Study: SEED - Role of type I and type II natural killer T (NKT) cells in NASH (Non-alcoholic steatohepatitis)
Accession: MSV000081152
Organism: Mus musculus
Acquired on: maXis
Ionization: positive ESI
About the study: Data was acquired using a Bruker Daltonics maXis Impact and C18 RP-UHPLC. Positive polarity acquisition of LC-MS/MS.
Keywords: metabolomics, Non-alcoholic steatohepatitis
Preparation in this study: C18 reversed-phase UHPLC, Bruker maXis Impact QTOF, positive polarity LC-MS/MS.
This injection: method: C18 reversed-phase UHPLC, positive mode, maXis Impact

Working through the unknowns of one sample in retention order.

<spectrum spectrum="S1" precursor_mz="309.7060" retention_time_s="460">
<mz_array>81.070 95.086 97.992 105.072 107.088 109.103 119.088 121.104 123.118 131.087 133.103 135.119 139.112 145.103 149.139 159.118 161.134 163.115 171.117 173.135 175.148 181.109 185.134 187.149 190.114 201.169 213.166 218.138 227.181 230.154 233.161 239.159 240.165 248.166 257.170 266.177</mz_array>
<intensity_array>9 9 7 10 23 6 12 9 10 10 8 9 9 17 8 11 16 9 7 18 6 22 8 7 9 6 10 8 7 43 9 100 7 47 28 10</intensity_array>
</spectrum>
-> Low-mass fragments fit 95.086 C7H11+.

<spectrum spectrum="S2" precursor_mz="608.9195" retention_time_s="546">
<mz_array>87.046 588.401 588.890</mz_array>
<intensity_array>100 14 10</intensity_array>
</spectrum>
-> Likely siloxane background ion. A better scan would help confirm this. Confidence 0.83.

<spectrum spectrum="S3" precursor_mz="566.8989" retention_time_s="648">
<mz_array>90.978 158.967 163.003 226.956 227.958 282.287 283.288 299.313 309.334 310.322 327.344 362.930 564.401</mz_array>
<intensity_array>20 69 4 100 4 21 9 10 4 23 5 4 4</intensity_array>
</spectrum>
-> Likely inorganic or metal-containing ion. Confidence 0.80.

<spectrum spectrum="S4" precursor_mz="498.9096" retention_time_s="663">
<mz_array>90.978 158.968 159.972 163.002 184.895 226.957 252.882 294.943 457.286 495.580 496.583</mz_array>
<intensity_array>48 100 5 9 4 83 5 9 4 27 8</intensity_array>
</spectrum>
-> Likely inorganic or metal-containing ion. A better scan would help confirm this. Confidence 0.62.

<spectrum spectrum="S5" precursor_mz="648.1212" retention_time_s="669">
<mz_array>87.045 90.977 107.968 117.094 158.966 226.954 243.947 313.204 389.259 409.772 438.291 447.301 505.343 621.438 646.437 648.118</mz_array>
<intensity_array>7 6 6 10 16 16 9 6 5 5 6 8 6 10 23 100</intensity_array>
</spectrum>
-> Likely inorganic or metal-containing ion. A better scan would help confirm this. Confidence 0.75.

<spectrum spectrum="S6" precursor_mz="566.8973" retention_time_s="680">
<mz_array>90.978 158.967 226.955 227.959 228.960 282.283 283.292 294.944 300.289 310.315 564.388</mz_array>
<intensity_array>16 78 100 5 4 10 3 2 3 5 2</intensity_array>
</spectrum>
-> Likely inorganic or metal-containing ion. Confidence 0.80.

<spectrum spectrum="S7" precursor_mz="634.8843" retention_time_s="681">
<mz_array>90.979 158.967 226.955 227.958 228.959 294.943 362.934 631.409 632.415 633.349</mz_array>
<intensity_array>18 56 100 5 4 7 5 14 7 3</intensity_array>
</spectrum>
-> Likely inorganic or metal-containing ion. Confidence 0.80.

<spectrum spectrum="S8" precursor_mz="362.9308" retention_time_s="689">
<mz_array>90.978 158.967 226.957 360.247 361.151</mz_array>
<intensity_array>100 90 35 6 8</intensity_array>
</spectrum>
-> Likely inorganic or metal-containing ion. Confidence 0.80.

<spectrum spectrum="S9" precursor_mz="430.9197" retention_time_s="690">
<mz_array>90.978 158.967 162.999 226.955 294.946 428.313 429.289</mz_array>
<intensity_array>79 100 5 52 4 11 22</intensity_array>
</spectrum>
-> Reads as salt cluster ion (C6H6O12Na7+). Confidence 0.84.

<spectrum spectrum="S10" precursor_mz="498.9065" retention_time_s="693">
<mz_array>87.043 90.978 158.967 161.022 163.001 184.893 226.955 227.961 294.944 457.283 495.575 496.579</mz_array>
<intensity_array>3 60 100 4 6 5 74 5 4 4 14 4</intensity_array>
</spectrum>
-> Reads as salt cluster ion (C7H3O10F6Na6+). Confidence 0.96.

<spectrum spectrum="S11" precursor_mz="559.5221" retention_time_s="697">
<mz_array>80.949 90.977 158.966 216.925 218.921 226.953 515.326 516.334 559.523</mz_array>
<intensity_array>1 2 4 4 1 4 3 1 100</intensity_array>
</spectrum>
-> The ion is C34H68N2NaO2+. This ion alone may not settle the call.

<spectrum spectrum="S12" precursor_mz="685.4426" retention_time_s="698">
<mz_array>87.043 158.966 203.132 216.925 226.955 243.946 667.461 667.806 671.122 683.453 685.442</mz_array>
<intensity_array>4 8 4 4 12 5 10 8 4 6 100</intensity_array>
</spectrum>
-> Best ion formula, uncertain: C42H63NaO4P+. This ion alone may not settle the call.

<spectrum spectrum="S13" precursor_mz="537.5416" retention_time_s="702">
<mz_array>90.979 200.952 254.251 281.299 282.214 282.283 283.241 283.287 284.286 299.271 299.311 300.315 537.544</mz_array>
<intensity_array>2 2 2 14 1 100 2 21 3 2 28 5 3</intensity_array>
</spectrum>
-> Best ion formula, uncertain: C34H69N2O2+. A better scan would help confirm this. Much of the strong signal is not assigned to this ion.

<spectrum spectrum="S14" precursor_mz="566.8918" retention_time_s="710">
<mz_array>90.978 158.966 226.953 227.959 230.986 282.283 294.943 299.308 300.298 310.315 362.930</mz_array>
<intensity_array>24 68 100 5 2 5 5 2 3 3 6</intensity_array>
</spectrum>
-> Likely inorganic or metal-containing ion. Confidence 0.80.

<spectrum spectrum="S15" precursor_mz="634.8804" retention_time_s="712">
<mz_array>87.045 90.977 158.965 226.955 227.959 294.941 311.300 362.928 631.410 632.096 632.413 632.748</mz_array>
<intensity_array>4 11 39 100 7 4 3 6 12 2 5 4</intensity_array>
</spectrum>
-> Likely inorganic or metal-containing ion. Confidence 0.80.

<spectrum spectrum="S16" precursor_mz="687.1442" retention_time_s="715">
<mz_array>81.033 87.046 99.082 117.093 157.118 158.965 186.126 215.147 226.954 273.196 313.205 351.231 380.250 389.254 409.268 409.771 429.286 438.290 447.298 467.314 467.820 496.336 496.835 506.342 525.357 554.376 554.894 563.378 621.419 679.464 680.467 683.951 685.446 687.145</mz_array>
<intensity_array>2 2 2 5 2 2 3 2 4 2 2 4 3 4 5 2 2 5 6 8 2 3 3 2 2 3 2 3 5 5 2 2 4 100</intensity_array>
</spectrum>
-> Low-mass fragments fit 117.093 C6H13O2+, 99.082 C6H11O+.
